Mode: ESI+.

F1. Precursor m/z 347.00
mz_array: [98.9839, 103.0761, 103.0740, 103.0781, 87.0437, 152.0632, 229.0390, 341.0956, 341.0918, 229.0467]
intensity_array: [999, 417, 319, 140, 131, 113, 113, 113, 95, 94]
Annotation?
Likely inorganic or metal-containing ion. A better scan would help confirm this. Estimated probability 0.78. tR 1.1 min.

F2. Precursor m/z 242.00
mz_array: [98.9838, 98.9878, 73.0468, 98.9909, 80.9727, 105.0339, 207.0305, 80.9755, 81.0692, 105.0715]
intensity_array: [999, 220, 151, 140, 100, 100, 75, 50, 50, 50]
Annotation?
Likely inorganic or metal-containing ion. A better scan would help confirm this. Estimated probability 0.78. tR 1.2 min.

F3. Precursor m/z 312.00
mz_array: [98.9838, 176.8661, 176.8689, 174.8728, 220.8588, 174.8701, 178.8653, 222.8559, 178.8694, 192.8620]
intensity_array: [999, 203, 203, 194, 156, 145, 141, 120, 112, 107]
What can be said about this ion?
Likely inorganic or metal-containing ion. Estimated probability 0.80. tR 1.2 min.

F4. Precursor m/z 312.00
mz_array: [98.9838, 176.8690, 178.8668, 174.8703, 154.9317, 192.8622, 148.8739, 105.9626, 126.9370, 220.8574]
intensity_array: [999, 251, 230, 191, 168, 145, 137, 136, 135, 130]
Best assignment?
Likely inorganic or metal-containing ion. Estimated probability 0.80. tR 1.2 min.

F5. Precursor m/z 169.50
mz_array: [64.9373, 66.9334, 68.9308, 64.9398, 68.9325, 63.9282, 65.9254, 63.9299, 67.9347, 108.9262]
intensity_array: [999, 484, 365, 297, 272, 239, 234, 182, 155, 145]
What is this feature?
Likely inorganic or metal-containing ion. Estimated probability 0.80. tR 1.2 min.

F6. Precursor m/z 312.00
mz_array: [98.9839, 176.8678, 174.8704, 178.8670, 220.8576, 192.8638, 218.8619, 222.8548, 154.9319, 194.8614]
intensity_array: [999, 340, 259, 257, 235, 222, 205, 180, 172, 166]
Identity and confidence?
Likely inorganic or metal-containing ion. Estimated probability 0.80. tR 1.2 min.

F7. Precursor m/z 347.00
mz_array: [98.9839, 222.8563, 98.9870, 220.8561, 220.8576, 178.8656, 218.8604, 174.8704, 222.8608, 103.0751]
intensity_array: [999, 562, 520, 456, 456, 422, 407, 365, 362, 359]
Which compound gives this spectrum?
Likely inorganic or metal-containing ion. Estimated probability 0.80. tR 1.2 min.

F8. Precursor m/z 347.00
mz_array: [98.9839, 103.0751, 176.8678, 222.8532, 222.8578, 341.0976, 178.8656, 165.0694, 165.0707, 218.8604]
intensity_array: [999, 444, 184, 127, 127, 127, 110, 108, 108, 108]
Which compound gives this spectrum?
Likely inorganic or metal-containing ion. Estimated probability 0.65. tR 1.2 min.

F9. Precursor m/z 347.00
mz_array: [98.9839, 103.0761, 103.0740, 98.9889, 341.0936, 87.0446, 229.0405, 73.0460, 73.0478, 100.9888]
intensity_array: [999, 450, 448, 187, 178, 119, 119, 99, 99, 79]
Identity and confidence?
Likely inorganic or metal-containing ion. A better scan would help confirm this. Estimated probability 0.78. tR 1.2 min.

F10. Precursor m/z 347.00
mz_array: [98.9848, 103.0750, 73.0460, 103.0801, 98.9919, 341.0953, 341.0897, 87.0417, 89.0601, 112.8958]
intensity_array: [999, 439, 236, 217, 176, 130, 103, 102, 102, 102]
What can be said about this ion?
Likely inorganic or metal-containing ion. A better scan would help confirm this. Estimated probability 0.78. tR 1.2 min.

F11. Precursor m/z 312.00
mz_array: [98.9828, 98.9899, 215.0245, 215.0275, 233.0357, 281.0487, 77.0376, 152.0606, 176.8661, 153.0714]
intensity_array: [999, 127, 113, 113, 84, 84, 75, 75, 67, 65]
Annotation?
Likely inorganic or metal-containing ion. A better scan would help confirm this. Estimated probability 0.78. tR 1.2 min.

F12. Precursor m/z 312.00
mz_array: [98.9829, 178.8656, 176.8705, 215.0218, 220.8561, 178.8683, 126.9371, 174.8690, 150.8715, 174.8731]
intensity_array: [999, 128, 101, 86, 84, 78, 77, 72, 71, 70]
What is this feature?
Likely inorganic or metal-containing ion. Estimated probability 0.65. tR 1.2 min.

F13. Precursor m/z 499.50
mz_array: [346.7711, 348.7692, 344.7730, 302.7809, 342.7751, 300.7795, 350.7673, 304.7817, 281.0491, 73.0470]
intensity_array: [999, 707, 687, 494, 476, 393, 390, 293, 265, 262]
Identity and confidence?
Likely inorganic or metal-containing ion. Estimated probability 0.65. tR 1.2 min.

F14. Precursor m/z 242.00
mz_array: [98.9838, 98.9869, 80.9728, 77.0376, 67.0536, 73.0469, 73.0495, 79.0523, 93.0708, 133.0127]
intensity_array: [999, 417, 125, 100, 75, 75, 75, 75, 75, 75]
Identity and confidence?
Likely inorganic or metal-containing ion. A better scan would help confirm this. Estimated probability 0.78. tR 1.2 min.

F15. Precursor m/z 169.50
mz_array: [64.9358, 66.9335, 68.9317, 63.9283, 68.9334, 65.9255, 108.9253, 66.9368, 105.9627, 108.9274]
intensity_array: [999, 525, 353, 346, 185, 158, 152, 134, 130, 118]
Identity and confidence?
Likely inorganic or metal-containing ion. Estimated probability 0.80. tR 1.2 min.

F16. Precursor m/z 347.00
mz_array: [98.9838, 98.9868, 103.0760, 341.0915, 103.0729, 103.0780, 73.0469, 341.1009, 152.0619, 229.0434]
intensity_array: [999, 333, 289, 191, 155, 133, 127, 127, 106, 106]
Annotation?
Likely inorganic or metal-containing ion. A better scan would help confirm this. Estimated probability 0.78. tR 1.1 min.

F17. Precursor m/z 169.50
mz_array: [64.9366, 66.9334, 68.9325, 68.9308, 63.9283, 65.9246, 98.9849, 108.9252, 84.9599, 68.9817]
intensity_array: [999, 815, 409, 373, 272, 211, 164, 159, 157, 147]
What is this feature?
Likely inorganic or metal-containing ion. Estimated probability 0.80. tR 1.2 min.

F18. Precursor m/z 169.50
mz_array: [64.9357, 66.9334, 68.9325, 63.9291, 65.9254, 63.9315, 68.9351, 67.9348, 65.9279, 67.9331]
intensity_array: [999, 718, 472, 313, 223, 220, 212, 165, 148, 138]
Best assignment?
Likely inorganic or metal-containing ion. Estimated probability 0.80. tR 1.2 min.

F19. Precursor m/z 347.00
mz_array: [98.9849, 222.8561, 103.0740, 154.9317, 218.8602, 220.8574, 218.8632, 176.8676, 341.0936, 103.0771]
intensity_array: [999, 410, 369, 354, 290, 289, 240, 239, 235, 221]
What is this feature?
Likely inorganic or metal-containing ion. Estimated probability 0.65. tR 1.2 min.

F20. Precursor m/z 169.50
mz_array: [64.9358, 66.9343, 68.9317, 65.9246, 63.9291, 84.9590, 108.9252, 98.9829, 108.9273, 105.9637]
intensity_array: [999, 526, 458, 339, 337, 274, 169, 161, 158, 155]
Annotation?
Likely inorganic or metal-containing ion. Estimated probability 0.80. tR 1.2 min.

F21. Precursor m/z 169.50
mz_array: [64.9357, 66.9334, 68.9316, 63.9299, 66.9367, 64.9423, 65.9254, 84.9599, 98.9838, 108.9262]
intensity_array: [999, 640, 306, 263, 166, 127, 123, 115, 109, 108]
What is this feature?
Likely inorganic or metal-containing ion. Estimated probability 0.80. tR 1.2 min.

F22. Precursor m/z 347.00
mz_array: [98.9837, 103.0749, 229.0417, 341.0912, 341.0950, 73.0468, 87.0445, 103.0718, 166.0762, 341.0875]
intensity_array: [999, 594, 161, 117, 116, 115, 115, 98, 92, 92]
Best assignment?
Likely inorganic or metal-containing ion. A better scan would help confirm this. Estimated probability 0.78. tR 1.2 min.

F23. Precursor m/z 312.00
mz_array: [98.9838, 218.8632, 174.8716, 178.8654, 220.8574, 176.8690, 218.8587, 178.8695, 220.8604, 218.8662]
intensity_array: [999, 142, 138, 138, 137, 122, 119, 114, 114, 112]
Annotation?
Likely inorganic or metal-containing ion. Estimated probability 0.65. tR 1.2 min.

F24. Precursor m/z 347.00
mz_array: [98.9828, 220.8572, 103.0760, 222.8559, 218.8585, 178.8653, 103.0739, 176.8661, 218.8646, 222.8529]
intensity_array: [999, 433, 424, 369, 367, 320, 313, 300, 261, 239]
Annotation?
Likely inorganic or metal-containing ion. Estimated probability 0.65. tR 1.2 min.

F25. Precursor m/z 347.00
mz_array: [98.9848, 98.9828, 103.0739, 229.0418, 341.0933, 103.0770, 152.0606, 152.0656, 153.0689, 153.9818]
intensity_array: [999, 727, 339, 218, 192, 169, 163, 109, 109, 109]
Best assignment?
Likely inorganic or metal-containing ion. A better scan would help confirm this. Estimated probability 0.78. tR 1.2 min.

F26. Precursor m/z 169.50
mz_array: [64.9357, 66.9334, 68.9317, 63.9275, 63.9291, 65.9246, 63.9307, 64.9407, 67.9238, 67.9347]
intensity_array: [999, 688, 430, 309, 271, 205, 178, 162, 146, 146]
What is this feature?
Likely inorganic or metal-containing ion. Estimated probability 0.80. tR 1.2 min.

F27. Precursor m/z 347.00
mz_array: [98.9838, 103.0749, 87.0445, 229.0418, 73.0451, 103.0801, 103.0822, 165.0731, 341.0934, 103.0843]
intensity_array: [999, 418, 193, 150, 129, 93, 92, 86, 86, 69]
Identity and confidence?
Likely inorganic or metal-containing ion. A better scan would help confirm this. Estimated probability 0.78. tR 1.2 min.

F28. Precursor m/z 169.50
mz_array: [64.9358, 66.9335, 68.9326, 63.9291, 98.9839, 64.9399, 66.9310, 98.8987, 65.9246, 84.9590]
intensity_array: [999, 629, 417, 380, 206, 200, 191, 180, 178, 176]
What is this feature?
Likely inorganic or metal-containing ion. Estimated probability 0.80. tR 1.2 min.

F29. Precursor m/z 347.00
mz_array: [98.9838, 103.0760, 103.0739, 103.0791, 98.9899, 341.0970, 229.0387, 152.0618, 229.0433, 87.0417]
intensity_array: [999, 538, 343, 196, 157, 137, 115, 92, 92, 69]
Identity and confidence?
Likely inorganic or metal-containing ion. A better scan would help confirm this. Estimated probability 0.78. tR 1.2 min.

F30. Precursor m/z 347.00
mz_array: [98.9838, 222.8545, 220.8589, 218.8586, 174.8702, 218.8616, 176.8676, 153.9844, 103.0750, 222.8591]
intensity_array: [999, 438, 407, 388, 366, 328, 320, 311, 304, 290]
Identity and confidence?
Likely inorganic or metal-containing ion. Estimated probability 0.80. tR 1.2 min.

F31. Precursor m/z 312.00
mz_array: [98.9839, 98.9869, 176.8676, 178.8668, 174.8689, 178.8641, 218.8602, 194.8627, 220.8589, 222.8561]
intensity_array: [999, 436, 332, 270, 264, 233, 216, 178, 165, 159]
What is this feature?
Likely inorganic or metal-containing ion. Estimated probability 0.65. tR 1.2 min.

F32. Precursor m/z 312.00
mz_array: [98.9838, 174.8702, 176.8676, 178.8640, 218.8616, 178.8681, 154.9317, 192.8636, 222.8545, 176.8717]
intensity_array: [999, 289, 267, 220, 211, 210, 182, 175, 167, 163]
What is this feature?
Likely inorganic or metal-containing ion. Estimated probability 0.80. tR 1.2 min.

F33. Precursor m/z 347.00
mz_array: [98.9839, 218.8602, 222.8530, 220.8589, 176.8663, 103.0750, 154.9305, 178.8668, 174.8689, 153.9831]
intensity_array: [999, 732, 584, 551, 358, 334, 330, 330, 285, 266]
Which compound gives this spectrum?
Likely inorganic or metal-containing ion. Estimated probability 0.80. tR 1.2 min.

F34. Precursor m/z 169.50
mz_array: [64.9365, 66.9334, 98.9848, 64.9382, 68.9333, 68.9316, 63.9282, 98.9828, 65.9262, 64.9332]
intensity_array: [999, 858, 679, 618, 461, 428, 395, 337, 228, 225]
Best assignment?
Likely inorganic or metal-containing ion. Estimated probability 0.65. tR 1.2 min.

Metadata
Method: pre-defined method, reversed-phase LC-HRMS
Run type: blank
Repository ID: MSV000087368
